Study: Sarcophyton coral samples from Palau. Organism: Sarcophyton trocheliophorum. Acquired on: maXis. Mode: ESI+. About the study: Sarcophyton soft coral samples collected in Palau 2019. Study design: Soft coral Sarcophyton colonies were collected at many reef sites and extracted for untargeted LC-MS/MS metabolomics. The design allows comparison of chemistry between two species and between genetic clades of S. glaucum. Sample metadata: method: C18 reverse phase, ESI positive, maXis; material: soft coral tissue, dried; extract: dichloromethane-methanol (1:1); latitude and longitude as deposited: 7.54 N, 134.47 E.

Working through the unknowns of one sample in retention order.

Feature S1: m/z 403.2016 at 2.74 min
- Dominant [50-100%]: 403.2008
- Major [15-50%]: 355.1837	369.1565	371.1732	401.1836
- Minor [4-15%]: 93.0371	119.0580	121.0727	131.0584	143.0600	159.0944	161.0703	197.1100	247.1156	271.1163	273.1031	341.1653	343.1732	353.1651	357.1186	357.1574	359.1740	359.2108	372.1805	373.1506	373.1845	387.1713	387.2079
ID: Neutral losses: CO2 to 359.2108. No confident formula. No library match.

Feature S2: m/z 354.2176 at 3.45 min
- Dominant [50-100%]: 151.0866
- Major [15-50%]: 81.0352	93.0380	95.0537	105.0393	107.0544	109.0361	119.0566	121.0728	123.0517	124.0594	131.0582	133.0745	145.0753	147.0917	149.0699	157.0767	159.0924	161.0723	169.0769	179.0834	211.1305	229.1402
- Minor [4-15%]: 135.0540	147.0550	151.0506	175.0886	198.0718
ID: Low-mass fragments fit 151.0866 C8H11N2O+. No confident formula. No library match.

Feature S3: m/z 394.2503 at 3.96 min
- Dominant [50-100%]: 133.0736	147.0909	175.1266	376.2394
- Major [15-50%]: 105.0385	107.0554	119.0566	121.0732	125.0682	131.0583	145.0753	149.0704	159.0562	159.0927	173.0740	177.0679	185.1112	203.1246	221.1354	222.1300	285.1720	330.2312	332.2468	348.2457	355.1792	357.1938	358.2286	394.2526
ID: Neutral losses: H2O to 376.2394, 2 H2O to 358.2286. No confident formula. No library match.

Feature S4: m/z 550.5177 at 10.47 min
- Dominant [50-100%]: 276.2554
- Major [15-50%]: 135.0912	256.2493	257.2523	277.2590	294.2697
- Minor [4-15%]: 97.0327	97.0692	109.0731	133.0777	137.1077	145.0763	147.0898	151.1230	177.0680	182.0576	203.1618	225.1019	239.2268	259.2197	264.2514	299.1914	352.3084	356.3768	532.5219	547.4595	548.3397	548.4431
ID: Low-mass fragments fit 151.1230 C9H15N2+, 137.1077 C8H13N2+, 135.0912 C8H11N2+. No confident formula. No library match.

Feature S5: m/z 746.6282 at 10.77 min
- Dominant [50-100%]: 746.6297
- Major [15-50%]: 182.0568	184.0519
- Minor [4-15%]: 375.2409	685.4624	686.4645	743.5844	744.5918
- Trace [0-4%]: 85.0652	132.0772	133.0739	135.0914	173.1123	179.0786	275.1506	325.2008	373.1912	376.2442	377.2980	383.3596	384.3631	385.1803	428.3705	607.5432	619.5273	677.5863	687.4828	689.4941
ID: Low-mass fragments fit 135.0914 C8H11N2+, 85.0652 C5H9O+. No confident formula. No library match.
